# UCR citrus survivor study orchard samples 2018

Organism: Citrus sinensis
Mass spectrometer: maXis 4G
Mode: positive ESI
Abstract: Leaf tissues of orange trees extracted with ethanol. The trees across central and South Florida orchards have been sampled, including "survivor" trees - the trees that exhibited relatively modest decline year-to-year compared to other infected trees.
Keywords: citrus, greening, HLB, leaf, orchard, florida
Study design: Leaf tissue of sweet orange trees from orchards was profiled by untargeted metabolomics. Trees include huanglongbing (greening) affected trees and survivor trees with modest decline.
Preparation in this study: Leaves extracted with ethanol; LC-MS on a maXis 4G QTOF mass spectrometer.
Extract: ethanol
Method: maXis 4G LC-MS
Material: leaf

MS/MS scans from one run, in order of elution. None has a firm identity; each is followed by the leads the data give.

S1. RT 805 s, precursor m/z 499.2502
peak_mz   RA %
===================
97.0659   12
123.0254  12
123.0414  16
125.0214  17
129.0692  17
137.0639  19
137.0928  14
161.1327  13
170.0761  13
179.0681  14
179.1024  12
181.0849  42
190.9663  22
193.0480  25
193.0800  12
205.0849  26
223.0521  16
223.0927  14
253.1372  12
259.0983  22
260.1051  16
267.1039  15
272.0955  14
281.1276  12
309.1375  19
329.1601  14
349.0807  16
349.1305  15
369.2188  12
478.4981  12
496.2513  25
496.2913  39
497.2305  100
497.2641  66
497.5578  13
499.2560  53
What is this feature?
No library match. No confident formula. Fragments with one fitting formula: 161.1327 C12H17+, 129.0692 C10H9+.

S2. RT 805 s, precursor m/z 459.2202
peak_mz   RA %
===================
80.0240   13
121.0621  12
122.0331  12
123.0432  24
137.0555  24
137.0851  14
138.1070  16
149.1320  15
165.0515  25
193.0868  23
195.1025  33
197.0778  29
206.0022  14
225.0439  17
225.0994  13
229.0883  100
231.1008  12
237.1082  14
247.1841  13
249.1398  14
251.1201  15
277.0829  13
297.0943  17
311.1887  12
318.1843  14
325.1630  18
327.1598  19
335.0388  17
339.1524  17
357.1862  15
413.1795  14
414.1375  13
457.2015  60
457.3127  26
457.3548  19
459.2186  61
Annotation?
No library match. No confident formula. Mass differences fit C2H6O to 413.1795. Fragments with one fitting formula: 149.1320 C11H17+, 80.0240 C3H2N3+.

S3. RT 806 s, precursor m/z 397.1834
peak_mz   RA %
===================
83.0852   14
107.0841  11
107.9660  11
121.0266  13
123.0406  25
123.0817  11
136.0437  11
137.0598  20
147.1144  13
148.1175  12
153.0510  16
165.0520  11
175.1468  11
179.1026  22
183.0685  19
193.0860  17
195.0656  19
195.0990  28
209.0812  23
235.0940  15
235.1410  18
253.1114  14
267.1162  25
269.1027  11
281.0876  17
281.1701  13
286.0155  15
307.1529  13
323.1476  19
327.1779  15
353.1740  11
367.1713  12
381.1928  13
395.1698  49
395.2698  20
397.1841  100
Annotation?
Best ion formula, uncertain: C18H30NaO8+. This scan alone may not settle the call.

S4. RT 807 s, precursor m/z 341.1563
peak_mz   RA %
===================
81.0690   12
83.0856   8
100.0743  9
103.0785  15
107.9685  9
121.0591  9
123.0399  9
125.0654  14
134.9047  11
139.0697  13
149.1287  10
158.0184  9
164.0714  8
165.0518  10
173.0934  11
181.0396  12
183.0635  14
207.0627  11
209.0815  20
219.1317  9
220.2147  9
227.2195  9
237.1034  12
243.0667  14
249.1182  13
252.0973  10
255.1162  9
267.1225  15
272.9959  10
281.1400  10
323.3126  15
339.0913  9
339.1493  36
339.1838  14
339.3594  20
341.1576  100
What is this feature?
Best ion formula, uncertain: C15H26NaO7+. The call may need more than this one scan.

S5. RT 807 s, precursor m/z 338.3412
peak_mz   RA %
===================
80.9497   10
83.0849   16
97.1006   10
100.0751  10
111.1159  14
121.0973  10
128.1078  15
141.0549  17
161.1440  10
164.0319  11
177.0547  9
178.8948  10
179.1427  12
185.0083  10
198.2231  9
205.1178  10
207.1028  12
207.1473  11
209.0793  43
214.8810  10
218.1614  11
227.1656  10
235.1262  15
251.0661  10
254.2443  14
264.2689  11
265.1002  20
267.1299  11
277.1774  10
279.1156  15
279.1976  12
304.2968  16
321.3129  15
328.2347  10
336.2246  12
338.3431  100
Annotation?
Best ion formula, uncertain: C22H44NO+.

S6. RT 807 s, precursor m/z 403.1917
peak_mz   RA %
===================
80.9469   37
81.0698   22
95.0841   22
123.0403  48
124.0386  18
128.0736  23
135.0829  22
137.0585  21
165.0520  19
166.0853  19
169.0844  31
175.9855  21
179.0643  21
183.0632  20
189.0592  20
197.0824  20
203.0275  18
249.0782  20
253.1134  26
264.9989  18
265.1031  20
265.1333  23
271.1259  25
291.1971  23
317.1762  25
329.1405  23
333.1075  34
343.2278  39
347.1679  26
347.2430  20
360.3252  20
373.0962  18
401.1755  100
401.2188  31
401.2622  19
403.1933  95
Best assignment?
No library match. No confident formula. Fragments with one fitting formula: 81.0698 C6H9+.

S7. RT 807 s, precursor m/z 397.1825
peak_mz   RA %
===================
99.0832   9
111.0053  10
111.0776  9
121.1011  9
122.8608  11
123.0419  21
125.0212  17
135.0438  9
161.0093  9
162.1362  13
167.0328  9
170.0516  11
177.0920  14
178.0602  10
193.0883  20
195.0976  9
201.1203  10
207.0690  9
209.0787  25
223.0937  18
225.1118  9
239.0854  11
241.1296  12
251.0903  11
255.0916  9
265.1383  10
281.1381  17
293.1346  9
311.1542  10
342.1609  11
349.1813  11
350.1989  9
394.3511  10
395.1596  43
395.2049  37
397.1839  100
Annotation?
Best ion formula, uncertain: C18H30NaO8+. This scan alone may not settle the call.

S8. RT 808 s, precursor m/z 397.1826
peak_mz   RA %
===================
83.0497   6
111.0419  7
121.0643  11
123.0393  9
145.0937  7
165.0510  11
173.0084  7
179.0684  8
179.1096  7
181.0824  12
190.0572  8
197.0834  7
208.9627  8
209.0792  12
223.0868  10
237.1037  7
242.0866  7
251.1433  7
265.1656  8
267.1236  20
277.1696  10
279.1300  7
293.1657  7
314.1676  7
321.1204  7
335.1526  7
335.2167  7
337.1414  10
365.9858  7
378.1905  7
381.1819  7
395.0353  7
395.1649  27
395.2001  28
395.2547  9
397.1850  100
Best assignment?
Best ion formula, uncertain: C18H30NaO8+. This scan alone may not settle the call.

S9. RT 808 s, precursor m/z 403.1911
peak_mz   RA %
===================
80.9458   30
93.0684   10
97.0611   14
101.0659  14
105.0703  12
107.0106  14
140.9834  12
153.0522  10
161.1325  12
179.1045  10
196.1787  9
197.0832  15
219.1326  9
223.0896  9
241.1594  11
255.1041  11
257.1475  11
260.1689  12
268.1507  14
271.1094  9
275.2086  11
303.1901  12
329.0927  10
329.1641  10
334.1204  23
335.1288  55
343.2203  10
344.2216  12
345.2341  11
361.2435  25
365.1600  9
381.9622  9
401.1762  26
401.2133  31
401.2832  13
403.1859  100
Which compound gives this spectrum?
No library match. No confident formula. Mass differences fit C5H8 to 335.1288. Fragments with one fitting formula: 161.1325 C12H17+, 105.0703 C8H9+.

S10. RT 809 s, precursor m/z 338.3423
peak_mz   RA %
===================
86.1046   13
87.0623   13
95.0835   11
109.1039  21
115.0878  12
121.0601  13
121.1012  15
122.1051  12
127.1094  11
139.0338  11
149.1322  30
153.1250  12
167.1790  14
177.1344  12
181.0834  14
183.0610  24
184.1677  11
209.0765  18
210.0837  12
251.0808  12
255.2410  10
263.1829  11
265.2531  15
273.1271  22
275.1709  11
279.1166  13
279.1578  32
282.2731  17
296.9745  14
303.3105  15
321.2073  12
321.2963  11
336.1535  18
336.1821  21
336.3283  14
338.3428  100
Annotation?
The ion is C22H44NO+. This scan alone may not settle the call. Some main peaks are unassigned, so the spectrum may be mixed.

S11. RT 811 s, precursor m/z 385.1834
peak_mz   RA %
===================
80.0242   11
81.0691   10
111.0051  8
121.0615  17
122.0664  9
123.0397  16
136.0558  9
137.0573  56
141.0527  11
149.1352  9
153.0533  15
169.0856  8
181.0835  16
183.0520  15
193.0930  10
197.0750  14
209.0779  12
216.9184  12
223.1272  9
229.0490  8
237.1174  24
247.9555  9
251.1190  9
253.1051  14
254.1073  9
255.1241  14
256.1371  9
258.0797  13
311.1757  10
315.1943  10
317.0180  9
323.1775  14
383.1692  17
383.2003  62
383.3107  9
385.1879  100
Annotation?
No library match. No confident formula. Fragments with one fitting formula: 81.0691 C6H9+, 80.0242 C3H2N3+.

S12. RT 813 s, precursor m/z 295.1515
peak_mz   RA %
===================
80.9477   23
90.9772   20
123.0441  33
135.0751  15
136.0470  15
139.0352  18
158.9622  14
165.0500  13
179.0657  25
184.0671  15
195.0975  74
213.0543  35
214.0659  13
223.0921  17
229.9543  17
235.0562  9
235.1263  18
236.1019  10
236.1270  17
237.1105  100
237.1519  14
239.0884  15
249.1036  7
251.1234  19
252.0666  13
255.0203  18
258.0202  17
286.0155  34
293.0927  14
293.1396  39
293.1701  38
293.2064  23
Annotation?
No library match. No confident formula. Mass differences fit C4H8 to 239.0884.

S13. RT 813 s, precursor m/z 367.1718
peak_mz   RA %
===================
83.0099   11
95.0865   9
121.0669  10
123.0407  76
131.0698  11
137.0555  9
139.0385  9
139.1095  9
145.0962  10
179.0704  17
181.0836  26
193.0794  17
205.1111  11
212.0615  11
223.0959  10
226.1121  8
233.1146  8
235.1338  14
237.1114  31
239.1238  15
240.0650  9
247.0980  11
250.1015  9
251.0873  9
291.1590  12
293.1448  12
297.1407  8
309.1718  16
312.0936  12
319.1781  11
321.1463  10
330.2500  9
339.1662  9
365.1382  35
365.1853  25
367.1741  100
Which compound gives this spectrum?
Best ion formula, uncertain: C17H28NaO7+. The call may need more than this one scan.

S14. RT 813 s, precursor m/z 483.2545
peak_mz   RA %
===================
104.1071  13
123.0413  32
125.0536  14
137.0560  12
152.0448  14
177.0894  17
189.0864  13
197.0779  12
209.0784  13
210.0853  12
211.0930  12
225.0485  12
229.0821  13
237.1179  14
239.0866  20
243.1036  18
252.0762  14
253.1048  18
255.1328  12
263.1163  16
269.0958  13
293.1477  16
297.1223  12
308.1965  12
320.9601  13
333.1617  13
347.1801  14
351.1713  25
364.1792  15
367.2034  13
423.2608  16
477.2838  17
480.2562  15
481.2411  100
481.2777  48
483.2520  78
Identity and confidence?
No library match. No confident formula. Fragments with one fitting formula: 152.0448 C6H6N3O2+, 104.1071 C5H14NO+.

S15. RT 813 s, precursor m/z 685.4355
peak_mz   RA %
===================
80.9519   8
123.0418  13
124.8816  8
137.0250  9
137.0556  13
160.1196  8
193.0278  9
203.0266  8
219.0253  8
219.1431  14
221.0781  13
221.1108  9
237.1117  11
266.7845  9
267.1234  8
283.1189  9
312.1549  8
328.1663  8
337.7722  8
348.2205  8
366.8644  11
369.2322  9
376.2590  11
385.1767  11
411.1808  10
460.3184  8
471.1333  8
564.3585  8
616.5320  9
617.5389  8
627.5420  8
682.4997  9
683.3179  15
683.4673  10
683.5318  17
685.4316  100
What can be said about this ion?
The ion is C42H63NaO4P+. Another ion of the same compound would help confirm this.

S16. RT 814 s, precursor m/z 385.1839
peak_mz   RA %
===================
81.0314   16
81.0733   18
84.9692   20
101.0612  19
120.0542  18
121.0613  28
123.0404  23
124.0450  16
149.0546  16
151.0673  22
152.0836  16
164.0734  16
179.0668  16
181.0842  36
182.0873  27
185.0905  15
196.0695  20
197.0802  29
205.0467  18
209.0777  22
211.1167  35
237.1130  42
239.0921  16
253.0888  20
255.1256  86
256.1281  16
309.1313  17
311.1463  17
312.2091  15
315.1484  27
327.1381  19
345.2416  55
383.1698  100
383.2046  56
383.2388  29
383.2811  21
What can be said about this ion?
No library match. No confident formula.
